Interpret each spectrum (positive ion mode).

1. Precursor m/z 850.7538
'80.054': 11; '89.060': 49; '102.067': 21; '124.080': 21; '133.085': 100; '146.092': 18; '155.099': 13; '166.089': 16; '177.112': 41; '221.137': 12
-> Low-mass fragments fit 89.060 C4H9O2+. RT = 327 s

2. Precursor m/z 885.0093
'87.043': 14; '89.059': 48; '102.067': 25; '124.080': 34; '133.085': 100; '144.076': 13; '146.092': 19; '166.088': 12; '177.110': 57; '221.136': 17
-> Low-mass fragments fit 89.059 C4H9O2+, 87.043 C4H7O2+. RT = 329 s

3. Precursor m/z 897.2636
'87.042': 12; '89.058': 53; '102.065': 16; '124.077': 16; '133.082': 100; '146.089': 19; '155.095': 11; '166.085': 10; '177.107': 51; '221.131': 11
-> Low-mass fragments fit 124.077 C7H10NO+, 102.065 C3H8N3O+, 89.058 C4H9O2+. RT = 330 s

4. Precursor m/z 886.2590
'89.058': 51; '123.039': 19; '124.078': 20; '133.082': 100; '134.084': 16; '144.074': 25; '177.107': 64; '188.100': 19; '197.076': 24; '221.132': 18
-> Low-mass fragments fit 89.058 C4H9O2+. RT = 330 s

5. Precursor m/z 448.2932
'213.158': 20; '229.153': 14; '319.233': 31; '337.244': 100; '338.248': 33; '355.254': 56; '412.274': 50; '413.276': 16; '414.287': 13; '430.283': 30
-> Best ion formula, uncertain: C22H42NO8+. The call may need more than this one scan. RT = 351 s

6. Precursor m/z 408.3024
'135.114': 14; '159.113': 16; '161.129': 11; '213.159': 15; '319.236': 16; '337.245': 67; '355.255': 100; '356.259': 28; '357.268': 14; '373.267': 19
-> Losses from the precursor: H2O + NH3 to 373.267. RT = 390 s

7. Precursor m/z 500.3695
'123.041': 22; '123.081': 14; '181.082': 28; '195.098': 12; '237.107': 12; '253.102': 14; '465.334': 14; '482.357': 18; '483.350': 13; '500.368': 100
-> Losses from the precursor: H2O to 482.357, H2O + NH3 to 465.334. RT = 473 s

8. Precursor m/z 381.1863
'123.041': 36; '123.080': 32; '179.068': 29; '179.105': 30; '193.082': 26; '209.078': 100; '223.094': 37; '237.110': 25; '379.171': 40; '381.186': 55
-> Best ion formula, uncertain: C20H29O7+. The call may need more than this one scan. Much of the strong signal is not assigned to this ion. RT = 608 s

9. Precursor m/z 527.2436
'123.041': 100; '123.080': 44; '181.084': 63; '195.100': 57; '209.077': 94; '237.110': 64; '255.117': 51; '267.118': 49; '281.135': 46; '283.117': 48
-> No annotation. RT = 614 s

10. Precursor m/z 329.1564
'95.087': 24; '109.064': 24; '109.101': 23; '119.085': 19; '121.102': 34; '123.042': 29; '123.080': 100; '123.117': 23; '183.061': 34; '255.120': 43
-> Low-mass fragments fit 123.117 C9H15+, 121.102 C9H13+, 95.087 C7H11+. Tentative formulas, best first: C14H26NaO7+ (96% of fragment height). RT = 691 s

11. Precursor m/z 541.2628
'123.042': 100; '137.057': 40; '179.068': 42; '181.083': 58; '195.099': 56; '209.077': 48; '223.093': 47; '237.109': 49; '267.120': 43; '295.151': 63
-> Tentative formulas, best first: C25H42NaO11+ (96% of fragment height). RT = 732 s

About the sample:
Species: Homo sapiens
MS platform: maXis
Study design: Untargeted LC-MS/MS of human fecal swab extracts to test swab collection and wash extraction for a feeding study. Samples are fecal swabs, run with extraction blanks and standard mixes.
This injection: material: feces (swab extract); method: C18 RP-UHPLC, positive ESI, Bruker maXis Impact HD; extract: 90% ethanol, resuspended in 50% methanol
Dataset: feeding study
Repository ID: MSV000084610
